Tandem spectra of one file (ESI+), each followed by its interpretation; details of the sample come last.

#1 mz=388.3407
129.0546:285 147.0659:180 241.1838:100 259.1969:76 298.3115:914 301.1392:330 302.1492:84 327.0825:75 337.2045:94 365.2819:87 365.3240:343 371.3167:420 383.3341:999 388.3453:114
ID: Best ion formula, uncertain: C22H46NO4+. tR 3.6 min.
Annotated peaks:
- 129.0546 = C6H9O3+
- 147.0659 = C6H11O4+
- 298.3115 = C19H40NO+
- 371.3167 = C22H43O4+
- 388.3453 = precursor

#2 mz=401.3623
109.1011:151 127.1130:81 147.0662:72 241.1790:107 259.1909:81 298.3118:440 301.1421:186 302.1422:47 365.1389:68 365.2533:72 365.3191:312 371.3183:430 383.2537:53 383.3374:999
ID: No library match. Formula: undetermined. Fragments with one fitting formula: 127.1130 C8H15O+, 109.1011 C8H13+. tR 3.6 min.

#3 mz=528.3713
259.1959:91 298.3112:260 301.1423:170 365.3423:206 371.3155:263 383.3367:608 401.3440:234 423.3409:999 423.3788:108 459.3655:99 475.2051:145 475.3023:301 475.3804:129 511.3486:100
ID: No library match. Formula: undetermined. Precursor loses NH3 to 511.3486. tR 3.7 min.

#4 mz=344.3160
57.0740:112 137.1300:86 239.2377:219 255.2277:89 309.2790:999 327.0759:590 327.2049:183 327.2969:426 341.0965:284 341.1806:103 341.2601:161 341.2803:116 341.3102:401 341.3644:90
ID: The ion is C20H42NO3+. Some main peaks are unassigned, so the spectrum may be mixed. tR 3.7 min.

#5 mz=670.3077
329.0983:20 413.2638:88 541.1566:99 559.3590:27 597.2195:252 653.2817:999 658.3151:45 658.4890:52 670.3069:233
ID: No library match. Candidate ion formulas, none certain: C36H45N3NaO8+ (88% of fragment height); C41H46ClFNO4+ (93% of fragment height); C39H45FN3O4S+ (93% of fragment height). Precursor loses NH3 to 653.2817. tR 3.7 min.

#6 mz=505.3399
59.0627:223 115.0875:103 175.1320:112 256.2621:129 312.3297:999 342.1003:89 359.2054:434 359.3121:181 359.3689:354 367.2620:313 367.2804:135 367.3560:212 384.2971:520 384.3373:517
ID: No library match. Formula: undetermined. Fragments with one fitting formula: 115.0875 C5H11N2O+. tR 3.7 min.

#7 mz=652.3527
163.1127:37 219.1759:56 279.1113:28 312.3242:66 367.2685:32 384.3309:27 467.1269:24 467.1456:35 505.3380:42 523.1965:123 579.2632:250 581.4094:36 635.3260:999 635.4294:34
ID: Best ion formula, uncertain: C34H56NO7P2+. tR 3.7 min.
Annotated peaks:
- 219.1759 = C15H23O+
- 579.2632 = C30H45O7P2+
- 635.3260 = C34H53O7P2+

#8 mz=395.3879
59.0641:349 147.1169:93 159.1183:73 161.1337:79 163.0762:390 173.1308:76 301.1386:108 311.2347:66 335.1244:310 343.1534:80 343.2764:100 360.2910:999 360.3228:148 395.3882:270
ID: Best ion formula, uncertain: C26H51O2+. This ion alone may not settle the call. Some main peaks are unassigned, so the spectrum may be mixed. tR 3.8 min.

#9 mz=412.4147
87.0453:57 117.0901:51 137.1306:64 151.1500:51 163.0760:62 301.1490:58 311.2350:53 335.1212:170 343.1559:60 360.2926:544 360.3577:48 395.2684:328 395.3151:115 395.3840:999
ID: Best ion formula, uncertain: C26H54NO2+. This scan alone may not settle the call. tR 3.8 min.

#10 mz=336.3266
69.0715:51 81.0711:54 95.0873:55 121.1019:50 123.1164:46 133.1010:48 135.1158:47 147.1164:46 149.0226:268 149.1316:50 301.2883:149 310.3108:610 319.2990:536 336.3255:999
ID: Best ion formula, uncertain: C22H42NO+. This scan alone may not settle the call. tR 3.8 min.
Annotated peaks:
- 81.0711 = C6H9+
- 121.1019 = C9H13+
- 123.1164 = C9H15+
- 133.1010 = C10H13+
- 147.1164 = C11H15+
- 149.1316 = C11H17+
- 301.2883 = C22H37+
- 310.3108 = C20H40NO+
- 319.2990 = C22H39O+
- 336.3255 = precursor

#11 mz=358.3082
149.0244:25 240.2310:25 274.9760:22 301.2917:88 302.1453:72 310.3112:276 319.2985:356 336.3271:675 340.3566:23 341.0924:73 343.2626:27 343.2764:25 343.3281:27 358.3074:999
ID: Best ion formula, uncertain: C22H41NNaO+. This ion alone may not settle the call. tR 3.8 min.

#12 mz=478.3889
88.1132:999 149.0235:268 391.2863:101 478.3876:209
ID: Best ion formula, uncertain: C29H52NO4+. tR 3.8 min.
Annotated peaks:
- 88.1132 = C5H14N+
- 149.0235 = C8H5O3+
- 391.2863 = C24H39O4+
- 478.3876 = precursor

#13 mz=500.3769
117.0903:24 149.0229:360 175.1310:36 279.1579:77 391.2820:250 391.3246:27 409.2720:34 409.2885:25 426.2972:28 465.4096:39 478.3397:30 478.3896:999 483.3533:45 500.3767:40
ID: Best ion formula, uncertain: C24H54NO9+. The call may need more than this one scan. Some main peaks are unassigned, so the spectrum may be mixed. tR 3.8 min.

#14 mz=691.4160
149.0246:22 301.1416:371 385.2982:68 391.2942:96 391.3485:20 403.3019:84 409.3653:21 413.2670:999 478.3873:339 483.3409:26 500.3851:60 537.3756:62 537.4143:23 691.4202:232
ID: Best ion formula, uncertain: C40H60NaO8+. This scan alone may not settle the call. tR 3.8 min.
Annotated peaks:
- 301.1416 = C16H22NaO4+
- 385.2982 = C22H41O5+
- 403.3019 = C29H39O+
- 691.4202 = precursor

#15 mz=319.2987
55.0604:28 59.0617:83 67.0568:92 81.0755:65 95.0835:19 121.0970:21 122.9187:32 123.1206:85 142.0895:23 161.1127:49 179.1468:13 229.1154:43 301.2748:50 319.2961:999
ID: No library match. Formula: undetermined. Fragments with one fitting formula: 59.0617 C2H7N2+. tR 3.8 min.

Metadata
Species: Mus musculus
Sample metadata: method: QTOF positive mode; material: retinal tissue; sex: male; time: 1 year old
Dataset: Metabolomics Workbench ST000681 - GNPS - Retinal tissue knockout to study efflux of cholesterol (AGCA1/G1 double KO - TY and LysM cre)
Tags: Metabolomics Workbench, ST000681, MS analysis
